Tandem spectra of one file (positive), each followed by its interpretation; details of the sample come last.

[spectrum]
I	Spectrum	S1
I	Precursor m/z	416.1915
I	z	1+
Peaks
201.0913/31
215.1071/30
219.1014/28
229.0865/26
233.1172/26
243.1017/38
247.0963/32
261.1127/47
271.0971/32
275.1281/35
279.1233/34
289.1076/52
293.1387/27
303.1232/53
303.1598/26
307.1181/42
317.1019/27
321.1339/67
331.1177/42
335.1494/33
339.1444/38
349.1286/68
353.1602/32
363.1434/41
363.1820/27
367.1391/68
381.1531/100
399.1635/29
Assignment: Likely formula C19H26O9 ([M+NH4]+, ion C19H30NO9+). Observed at 6.6 min.
Annotated peaks: 367.1391: C18H23O8+ (CH7NO lost); 363.1434: C19H23O7+ (2 H2O + NH3 lost); 353.1602: C18H25O7+ (CH5NO2 lost); 349.1286: C18H21O7+ (CH9NO2 lost); 339.1444: C17H23O7+ (C2H7NO2 lost); 335.1494: C18H23O6+ (CH7NO3 lost); 331.1177: C18H19O6+ (CH11NO3 lost); 321.1339: C17H21O6+ (C2H9NO3 lost); 317.1019: C17H17O6+ (C2H13NO3 lost); 307.1181: C16H19O6+; 303.1598: C18H23O4+; 303.1232: C17H19O5+; 293.1387: C16H21O5+; 289.1076: C16H17O5+; 279.1233: C15H19O5+; 275.1281: C16H19O4+; 271.0971: C16H15O4+; 233.1172: C14H17O3+; 219.1014: C13H15O3+; 215.1071: C14H15O2+; 201.0913: C13H13O2+

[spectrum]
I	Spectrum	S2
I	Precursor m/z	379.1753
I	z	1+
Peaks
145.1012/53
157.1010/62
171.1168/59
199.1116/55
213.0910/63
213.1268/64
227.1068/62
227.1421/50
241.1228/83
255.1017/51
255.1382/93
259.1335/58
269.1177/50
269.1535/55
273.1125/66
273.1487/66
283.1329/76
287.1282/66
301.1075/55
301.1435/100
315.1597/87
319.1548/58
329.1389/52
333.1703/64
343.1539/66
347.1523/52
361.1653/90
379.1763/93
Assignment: The ion is C20H27O7+. This scan alone may not settle the call. Observed at 6.6 min.
Annotated peaks: 379.1763: C20H27O7+ precursor; 361.1653: C20H25O6+ (H2O lost); 343.1539: C20H23O5+ (2 H2O lost); 333.1703: C19H25O5+ (CH2O2 lost); 329.1389: C19H21O5+ (CH6O2 lost); 319.1548: C18H23O5+ (C2H4O2 lost); 315.1597: C19H23O4+ (CH2O2 + H2O lost); 301.1435: C18H21O4+ (C2H6O3 lost); 301.1075: C17H17O5+ (C3H10O2 lost); 287.1282: C17H19O4+ (C3H8O3 lost); 283.1329: C18H19O3+ (C2H8O4 lost); 273.1487: C17H21O3+; 273.1125: C16H17O4+; 269.1535: C18H21O2+; 269.1177: C17H17O3+; 259.1335: C16H19O3+; 255.1382: C17H19O2+; 241.1228: C16H17O2+; 227.1068: C15H15O2+; 213.0910: C14H13O2+; 199.1116: C14H15O+; 171.1168: C13H15+

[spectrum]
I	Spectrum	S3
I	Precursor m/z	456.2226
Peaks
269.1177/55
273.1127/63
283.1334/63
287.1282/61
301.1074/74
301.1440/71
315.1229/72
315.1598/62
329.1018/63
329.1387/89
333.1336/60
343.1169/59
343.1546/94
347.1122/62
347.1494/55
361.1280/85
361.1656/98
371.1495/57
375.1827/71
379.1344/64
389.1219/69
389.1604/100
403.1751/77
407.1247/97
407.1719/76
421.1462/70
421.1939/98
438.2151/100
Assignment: The ion is C22H34NO9+. Observed at 6.6 min.

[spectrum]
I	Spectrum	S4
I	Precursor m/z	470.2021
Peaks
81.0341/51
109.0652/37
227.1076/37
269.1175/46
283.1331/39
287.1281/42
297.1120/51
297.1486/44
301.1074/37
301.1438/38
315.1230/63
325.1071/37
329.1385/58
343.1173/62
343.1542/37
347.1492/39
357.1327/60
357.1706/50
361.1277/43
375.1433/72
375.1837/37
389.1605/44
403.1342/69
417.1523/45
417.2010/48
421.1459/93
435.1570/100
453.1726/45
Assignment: The ion is C22H32NO10+. Observed at 6.5 min.
Annotated peaks: 417.2010: C19H31NO9+•; 389.1605: C21H25O7+ (CH7NO3 lost); 375.1433: C20H23O7+ (C2H9NO3 lost); 361.1277: C19H21O7+; 357.1706: C21H25O5+; 357.1327: C20H21O6+; 347.1492: C19H23O6+; 343.1542: C20H23O5+; 343.1173: C19H19O6+; 329.1385: C19H21O5+; 325.1071: C19H17O5+; 301.1438: C18H21O4+; 297.1486: C19H21O3+; 287.1281: C17H19O4+; 227.1076: C15H15O2+; 109.0652: C7H9O+; 81.0341: C5H5O+

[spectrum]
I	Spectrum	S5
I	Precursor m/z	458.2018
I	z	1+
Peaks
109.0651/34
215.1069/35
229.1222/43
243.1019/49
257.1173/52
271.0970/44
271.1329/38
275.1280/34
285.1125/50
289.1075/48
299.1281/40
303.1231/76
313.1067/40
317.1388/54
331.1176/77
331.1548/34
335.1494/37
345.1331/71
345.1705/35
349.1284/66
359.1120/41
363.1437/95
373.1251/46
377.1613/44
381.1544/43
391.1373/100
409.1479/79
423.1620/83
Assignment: The ion is C21H32NO10+. Observed at 6.5 min.
Annotated peaks: 381.1544: C19H25O8+ (C2H7NO2 lost); 377.1613: C20H25O7+ (CH7NO3 lost); 363.1437: C19H23O7+ (C2H9NO3 lost); 359.1120: C19H19O7+ (C2H13NO3 lost); 349.1284: C18H21O7+; 345.1705: C20H25O5+; 345.1331: C19H21O6+; 335.1494: C18H23O6+; 331.1548: C19H23O5+; 331.1176: C18H19O6+; 317.1388: C18H21O5+; 313.1067: C18H17O5+; 299.1281: C18H19O4+; 275.1280: C16H19O4+; 243.1019: C15H15O3+; 229.1222: C15H17O2+; 215.1069: C14H15O2+; 109.0651: C7H9O+

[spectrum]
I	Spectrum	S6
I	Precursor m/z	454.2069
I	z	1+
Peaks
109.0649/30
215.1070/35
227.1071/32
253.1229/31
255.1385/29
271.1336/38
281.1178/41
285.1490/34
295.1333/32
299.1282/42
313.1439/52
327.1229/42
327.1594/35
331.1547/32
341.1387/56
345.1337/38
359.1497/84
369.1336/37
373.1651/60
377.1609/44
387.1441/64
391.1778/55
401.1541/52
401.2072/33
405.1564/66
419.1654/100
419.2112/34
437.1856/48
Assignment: The ion is C22H32NO9+. Observed at 6.5 min.
Annotated peaks: 405.1564: C21H25O8+ (CH7NO lost); 401.2072: C19H31NO8+•; 391.1778: C21H27O7+ (CH5NO2 lost); 387.1441: C21H23O7+ (CH9NO2 lost); 377.1609: C20H25O7+ (C2H7NO2 lost); 373.1651: C21H25O6+ (CH7NO3 lost); 369.1336: C21H21O6+ (CH11NO3 lost); 359.1497: C20H23O6+ (C2H9NO3 lost); 345.1337: C19H21O6+; 341.1387: C20H21O5+; 331.1547: C19H23O5+; 327.1594: C20H23O4+; 327.1229: C19H19O5+; 313.1439: C19H21O4+; 295.1333: C19H19O3+; 285.1490: C18H21O3+; 271.1336: C17H19O3+; 255.1385: C17H19O2+; 227.1071: C15H15O2+; 215.1070: C14H15O2+; 109.0649: C7H9O+

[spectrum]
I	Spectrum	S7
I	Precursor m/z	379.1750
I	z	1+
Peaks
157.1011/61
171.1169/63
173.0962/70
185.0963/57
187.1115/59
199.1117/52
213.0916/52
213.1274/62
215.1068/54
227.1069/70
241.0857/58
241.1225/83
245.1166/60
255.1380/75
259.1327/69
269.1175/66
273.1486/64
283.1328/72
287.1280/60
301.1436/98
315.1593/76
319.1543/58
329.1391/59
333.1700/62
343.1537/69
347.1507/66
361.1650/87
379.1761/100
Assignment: The ion is C20H27O7+. This scan alone may not settle the call. Observed at 6.7 min.
Annotated peaks: 379.1761: C20H27O7+ precursor; 361.1650: C20H25O6+ (H2O lost); 347.1507: C19H23O6+ (CH4O lost); 343.1537: C20H23O5+ (2 H2O lost); 333.1700: C19H25O5+ (CH2O2 lost); 329.1391: C19H21O5+ (CH6O2 lost); 319.1543: C18H23O5+ (C2H4O2 lost); 315.1593: C19H23O4+ (CH2O2 + H2O lost); 301.1436: C18H21O4+ (C2H6O3 lost); 287.1280: C17H19O4+ (C3H8O3 lost); 283.1328: C18H19O3+ (C2H8O4 lost); 273.1486: C17H21O3+; 269.1175: C17H17O3+; 259.1327: C16H19O3+; 255.1380: C17H19O2+; 241.1225: C16H17O2+; 227.1069: C15H15O2+; 215.1068: C14H15O2+; 213.1274: C15H17O+; 213.0916: C14H13O2+; 199.1117: C14H15O+; 187.1115: C13H15O+; 185.0963: C13H13O+; 171.1169: C13H15+

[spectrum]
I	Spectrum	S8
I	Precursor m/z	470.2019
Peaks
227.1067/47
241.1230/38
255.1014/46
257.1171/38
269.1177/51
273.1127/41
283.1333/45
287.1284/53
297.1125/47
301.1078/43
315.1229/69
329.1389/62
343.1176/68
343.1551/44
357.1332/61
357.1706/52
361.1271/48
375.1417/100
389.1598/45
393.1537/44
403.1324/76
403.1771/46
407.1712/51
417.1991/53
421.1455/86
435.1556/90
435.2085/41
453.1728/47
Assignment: The ion is C22H32NO10+. Observed at 6.7 min.
Annotated peaks: 417.1991: C19H31NO9+•; 407.1712: C21H27O8+ (CH5NO2 lost); 393.1537: C20H25O8+ (C2H7NO2 lost); 389.1598: C21H25O7+ (CH7NO3 lost); 357.1706: C21H25O5+; 357.1332: C20H21O6+; 343.1551: C20H23O5+; 343.1176: C19H19O6+; 329.1389: C19H21O5+; 287.1284: C17H19O4+; 273.1127: C16H17O4+; 257.1171: C16H17O3+; 255.1014: C16H15O3+; 241.1230: C16H17O2+; 227.1067: C15H15O2+

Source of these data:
Source given for the study: environmental samples
Instrument: Q Exactive
Preparation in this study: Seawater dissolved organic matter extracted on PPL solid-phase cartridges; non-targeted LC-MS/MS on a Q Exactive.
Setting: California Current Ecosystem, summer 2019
Extract: PPL solid-phase extraction
Material: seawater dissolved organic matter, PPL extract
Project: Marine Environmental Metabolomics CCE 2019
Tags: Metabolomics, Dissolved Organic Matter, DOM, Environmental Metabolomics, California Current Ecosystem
